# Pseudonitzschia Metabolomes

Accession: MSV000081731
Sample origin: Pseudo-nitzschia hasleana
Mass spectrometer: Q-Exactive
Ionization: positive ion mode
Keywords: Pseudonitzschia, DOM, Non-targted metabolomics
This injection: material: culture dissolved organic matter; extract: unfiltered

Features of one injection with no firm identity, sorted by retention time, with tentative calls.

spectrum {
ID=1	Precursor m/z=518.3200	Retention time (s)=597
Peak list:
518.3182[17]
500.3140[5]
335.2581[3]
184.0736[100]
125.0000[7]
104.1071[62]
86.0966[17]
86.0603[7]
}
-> Small ions: 104.1071 C5H14NO+, 86.0966 C5H12N+, 86.0603 C4H8NO+. Often a marker: 104.1071 (choline); isomers are possible. Candidate ion formulas, none certain: C24H50NNaO7P+ 0.47. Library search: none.

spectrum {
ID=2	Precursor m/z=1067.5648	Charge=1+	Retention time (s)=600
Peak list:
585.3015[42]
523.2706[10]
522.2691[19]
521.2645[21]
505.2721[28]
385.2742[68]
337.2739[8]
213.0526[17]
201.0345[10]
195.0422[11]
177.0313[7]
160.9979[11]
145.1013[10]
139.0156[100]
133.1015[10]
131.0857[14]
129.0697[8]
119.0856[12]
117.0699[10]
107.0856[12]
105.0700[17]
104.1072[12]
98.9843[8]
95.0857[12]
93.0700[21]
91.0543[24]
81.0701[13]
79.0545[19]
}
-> Tentative composition C51H87O23+. Likely class: Steroids and steroid derivatives.
Assigned peaks: 79.0545 = C6H7+; 81.0701 = C6H9+; 91.0543 = C7H7+; 93.0700 = C7H9+; 95.0857 = C7H11+; 105.0700 = C8H9+; 107.0856 = C8H11+; 117.0699 = C9H9+; 119.0856 = C9H11+; 129.0697 = C10H9+; 131.0857 = C10H11+; 133.1015 = C10H13+; 145.1013 = C11H13+; 337.2739 = C21H37O3+; 385.2742 = C25H37O3+; 505.2721 = C35H37O3+

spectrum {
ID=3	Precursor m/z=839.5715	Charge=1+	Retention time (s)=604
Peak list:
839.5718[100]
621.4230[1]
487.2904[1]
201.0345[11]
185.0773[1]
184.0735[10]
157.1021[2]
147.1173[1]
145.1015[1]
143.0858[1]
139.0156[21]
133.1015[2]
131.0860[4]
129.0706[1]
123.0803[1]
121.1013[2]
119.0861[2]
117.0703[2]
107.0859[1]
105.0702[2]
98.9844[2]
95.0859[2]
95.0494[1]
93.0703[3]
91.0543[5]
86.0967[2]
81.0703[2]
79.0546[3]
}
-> Small ions: 133.1015 C10H13+, 131.0860 C10H11+, 121.1013 C9H13+, 119.0861 C9H11+, 117.0703 C9H9+, 105.0702 C8H9+, 95.0859 C7H11+, 93.0703 C7H9+, 91.0543 C7H7+, 86.0967 C5H12N+, 81.0703 C6H9+, 79.0546 C6H7+. Often a marker: 91.0543 (benzyl or tropylium); isomers are possible. Formula: undetermined. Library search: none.

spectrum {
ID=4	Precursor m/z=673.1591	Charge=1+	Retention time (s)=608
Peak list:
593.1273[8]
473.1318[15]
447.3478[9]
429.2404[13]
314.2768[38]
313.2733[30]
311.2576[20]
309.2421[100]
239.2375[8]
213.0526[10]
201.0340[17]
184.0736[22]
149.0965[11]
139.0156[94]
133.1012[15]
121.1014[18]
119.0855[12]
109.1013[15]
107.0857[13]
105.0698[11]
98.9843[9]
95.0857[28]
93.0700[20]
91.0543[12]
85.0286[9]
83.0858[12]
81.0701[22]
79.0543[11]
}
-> Small ions: 149.0965 C10H13O+, 133.1012 C10H13+, 121.1014 C9H13+, 119.0855 C9H11+, 109.1013 C8H13+, 107.0857 C8H11+, 105.0698 C8H9+, 95.0857 C7H11+, 93.0700 C7H9+, 91.0543 C7H7+, 85.0286 C4H5O2+, 83.0858 C6H11+, 81.0701 C6H9+, 79.0543 C6H7+. Formula: undetermined. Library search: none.

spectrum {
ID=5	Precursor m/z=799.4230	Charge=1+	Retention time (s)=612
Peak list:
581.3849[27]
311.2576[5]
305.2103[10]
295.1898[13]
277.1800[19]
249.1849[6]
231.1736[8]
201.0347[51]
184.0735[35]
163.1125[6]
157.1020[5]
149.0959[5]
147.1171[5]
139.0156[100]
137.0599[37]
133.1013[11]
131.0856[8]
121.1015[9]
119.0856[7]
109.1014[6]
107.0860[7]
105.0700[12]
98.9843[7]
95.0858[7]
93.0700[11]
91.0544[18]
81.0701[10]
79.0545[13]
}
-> Small ions: 163.1125 C11H15O+, 157.1020 C12H13+, 147.1171 C11H15+, 133.1013 C10H13+, 131.0856 C10H11+, 121.1015 C9H13+, 119.0856 C9H11+, 109.1014 C8H13+, 107.0860 C8H11+, 105.0700 C8H9+, 95.0858 C7H11+, 93.0700 C7H9+, 91.0544 C7H7+, 81.0701 C6H9+, 79.0545 C6H7+. Often a marker: 91.0544 (benzyl or tropylium); isomers are possible. Formula: undetermined. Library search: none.

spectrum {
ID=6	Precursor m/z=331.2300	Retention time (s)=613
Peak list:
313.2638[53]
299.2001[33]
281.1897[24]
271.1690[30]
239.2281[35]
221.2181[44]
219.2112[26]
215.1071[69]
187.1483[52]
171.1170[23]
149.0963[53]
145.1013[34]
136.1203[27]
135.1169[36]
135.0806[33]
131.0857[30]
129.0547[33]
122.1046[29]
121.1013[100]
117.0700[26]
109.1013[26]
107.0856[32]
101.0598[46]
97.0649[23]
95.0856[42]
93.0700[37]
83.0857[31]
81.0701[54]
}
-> Small ions: 131.0857 C10H11+, 129.0547 C6H9O3+, 121.1013 C9H13+, 117.0700 C9H9+, 109.1013 C8H13+, 107.0856 C8H11+, 101.0598 C5H9O2+, 97.0649 C6H9O+, 95.0856 C7H11+, 93.0700 C7H9+, 83.0857 C6H11+, 81.0701 C6H9+. Formula: undetermined. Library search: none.

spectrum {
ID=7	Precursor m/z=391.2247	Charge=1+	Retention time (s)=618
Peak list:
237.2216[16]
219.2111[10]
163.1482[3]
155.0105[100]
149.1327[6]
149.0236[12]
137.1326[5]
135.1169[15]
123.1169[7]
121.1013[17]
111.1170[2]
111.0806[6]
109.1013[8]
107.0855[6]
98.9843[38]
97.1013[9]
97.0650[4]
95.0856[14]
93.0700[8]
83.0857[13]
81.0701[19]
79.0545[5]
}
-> Tentative composition C19H36O6P+.
Assigned peaks: 79.0545 = C6H7+; 81.0701 = C6H9+; 83.0857 = C6H11+; 93.0700 = C7H9+; 95.0856 = C7H11+; 97.1013 = C7H13+; 98.9843 = H4O4P+; 107.0855 = C8H11+; 109.1013 = C8H13+; 111.0806 = C7H11O+; 121.1013 = C9H13+; 123.1169 = C9H15+; 135.1169 = C10H15+; 137.1326 = C10H17+; 149.0236 = C8H5O3+; 149.1327 = C11H17+; 155.0105 = C3H8O5P+; 219.2111 = C16H27+; 237.2216 = C16H29O+

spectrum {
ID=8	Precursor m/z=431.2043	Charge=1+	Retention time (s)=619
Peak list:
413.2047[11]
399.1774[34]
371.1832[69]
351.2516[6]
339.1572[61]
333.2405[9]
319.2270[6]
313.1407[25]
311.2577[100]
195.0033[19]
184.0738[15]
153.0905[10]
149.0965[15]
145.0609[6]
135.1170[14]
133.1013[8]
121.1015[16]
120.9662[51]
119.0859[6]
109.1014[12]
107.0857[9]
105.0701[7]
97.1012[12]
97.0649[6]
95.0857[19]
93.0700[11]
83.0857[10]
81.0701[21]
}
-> Neutral losses: CH4O to 399.1774, C2H4O2 to 371.1832. Small ions: 149.0965 C10H13O+, 145.0609 C5H9N2O3+, 135.1170 C10H15+, 133.1013 C10H13+, 121.1015 C9H13+, 119.0859 C9H11+, 109.1014 C8H13+, 107.0857 C8H11+, 105.0701 C8H9+, 97.1012 C7H13+, 97.0649 C6H9O+, 95.0857 C7H11+, 93.0700 C7H9+, 83.0857 C6H11+, 81.0701 C6H9+. Formula: undetermined. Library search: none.
